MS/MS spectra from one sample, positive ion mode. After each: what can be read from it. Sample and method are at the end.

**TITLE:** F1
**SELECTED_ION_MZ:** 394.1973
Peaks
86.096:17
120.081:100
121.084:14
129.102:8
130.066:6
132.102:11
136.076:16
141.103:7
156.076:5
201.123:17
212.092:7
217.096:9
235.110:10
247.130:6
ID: Ion C19H28N3O6+, likely [M+H]+ of C19H27N3O6; structure open. Likely class: Polypeptides. RT 238 s.
Structure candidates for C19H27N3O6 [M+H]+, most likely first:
  Phe-Asp-Ile, CCC(C)C(NC(=O)C(CC(=O)O)NC(=O)C(N)Cc1ccccc1)C(=O)O 0.19
  Phe-Asp-Leu, CC(C)CC(NC(=O)C(CC(=O)O)NC(=O)C(N)Cc1ccccc1)C(=O)O 0.13
  none of these 0.68

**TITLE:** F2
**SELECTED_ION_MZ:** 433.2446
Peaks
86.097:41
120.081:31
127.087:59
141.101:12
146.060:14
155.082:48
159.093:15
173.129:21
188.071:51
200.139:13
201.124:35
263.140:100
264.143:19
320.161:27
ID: Ion C22H33N4O5+, likely [M+H]+ of C22H32N4O5; structure open. RT 239 s.
Structure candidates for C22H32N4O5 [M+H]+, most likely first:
  CC(C)CC(N)C(=O)NCC(=O)N1CCCC1C(=O)NC(Cc1ccccc1)C(=O)O (in silico) 0.06
  CC(N)C(=O)NC(C(=O)N1CCCC1C(=O)NC(Cc1ccccc1)C(=O)O)C(C)C 0.05
  CCC(C)C(N)C(=O)NCC(=O)N1CCCC1C(=O)NC(Cc1ccccc1)C(=O)O (in silico) 0.03
  none of these 0.86

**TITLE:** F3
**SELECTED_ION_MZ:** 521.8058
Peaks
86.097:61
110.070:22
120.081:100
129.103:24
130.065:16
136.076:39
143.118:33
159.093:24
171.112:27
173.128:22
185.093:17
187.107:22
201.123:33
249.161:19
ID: Small ions: 143.118 C7H15N2O+, 136.076 C8H10NO+, 130.065 C9H8N+, 129.103 C6H13N2O+, 120.081 C8H10N+, 86.097 C5H12N+. RT 240 s.

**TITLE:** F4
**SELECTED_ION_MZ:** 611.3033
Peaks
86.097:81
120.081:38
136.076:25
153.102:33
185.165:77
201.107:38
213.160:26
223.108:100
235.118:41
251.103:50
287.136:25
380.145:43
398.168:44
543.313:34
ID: Small ions: 136.076 C8H10NO+, 120.081 C8H10N+, 86.097 C5H12N+. RT 242 s.

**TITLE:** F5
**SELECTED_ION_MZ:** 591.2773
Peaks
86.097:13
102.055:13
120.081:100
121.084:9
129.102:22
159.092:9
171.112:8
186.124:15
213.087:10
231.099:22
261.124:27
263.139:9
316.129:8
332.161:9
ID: Small ions: 159.092 C10H11N2+, 120.081 C8H10N+, 102.055 C4H8NO2+, 86.097 C5H12N+. RT 243 s.

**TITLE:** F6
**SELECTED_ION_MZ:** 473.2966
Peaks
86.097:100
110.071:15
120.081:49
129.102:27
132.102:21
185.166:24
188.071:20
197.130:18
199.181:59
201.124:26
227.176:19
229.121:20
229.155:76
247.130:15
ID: Ion C22H41N4O7+, likely [M+H]+ of C22H40N4O7; structure open. A better scan would help confirm this. RT 243 s.

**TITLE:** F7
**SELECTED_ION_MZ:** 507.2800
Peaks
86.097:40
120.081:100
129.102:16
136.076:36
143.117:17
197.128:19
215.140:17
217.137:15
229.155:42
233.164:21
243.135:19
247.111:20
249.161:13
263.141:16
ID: Ion C25H39N4O7+, likely [M+H]+ of C25H38N4O7; structure open. A better scan would help confirm this. RT 243 s.

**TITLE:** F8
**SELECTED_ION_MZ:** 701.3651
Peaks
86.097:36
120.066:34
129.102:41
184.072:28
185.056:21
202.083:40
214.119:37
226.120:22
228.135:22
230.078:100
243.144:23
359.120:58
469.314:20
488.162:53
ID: Ranked ion formulas (unconfirmed): C38H52ClF2N4O4+, score 0.22. Small ions: 120.066 C4H10NO3+, 86.097 C5H12N+. RT 244 s.

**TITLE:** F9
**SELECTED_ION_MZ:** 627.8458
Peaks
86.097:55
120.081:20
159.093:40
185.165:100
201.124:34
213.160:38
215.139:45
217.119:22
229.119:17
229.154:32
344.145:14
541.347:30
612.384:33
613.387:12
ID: Small ions: 120.081 C8H10N+, 86.097 C5H12N+. RT 244 s.

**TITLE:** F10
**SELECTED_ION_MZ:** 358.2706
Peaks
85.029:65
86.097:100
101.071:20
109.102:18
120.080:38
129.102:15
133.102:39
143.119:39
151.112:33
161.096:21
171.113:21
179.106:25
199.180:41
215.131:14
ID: Ion C18H36N3O4+, likely [M+H]+ of C18H35N3O4; structure open. A better scan would help confirm this. RT 246 s.
Structure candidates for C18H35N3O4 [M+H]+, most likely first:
  Leu-leu-leu, CC(C)CC(N)C(=O)NC(CC(C)C)C(=O)NC(CC(C)C)C(=O)O 0.12
  Leu-Leu-Ile, CCC(C)C(NC(=O)C(CC(C)C)NC(=O)C(N)CC(C)C)C(=O)O 0.03
  Ile-Ile-Ile, CCC(C)C(N)C(=O)NC(C(=O)NC(C(=O)O)C(C)CC)C(C)CC 0.03
  none of these 0.82

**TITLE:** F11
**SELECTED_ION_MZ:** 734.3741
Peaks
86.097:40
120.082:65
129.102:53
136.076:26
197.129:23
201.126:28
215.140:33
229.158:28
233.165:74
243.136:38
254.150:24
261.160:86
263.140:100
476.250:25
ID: Small ions: 120.082 C8H10N+, 86.097 C5H12N+. RT 248 s.

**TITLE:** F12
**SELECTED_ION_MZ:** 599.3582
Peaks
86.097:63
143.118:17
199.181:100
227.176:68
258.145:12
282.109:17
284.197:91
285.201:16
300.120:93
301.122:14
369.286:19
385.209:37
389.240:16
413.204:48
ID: Small ions: 86.097 C5H12N+. RT 249 s.

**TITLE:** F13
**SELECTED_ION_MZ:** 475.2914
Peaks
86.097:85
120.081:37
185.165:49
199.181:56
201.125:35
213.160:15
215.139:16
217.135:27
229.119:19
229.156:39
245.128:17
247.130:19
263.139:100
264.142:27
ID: Best ion formula, uncertain: C25H39N4O5+. RT 250 s.

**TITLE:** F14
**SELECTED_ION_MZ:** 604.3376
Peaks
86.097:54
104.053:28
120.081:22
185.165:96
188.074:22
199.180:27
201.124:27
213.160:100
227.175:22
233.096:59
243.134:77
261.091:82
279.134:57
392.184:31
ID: Ion C27H50N5O8S+, likely [M+H]+ of C27H49N5O8S; structure open. RT 251 s.

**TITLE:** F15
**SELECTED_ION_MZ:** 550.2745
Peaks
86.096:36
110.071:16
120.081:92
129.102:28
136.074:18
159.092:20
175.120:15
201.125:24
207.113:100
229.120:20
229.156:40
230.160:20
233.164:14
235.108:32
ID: Small ions: 159.092 C10H11N2+, 120.081 C8H10N+, 110.071 C5H8N3+, 86.096 C5H12N+. RT 251 s.

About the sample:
Organism or sample type: Kyphosus
Instrument: maXis
Gut section: midgut 3
Extract: 50% MeOH/H2O
Method: polar C18, ESI positive, DDA, maXis HD
Material: gut digesta
Data set: Fishgut Samples from Kona June 2019
Keywords: fish, gut, GI tract, pyloric caecum, stomach
Repository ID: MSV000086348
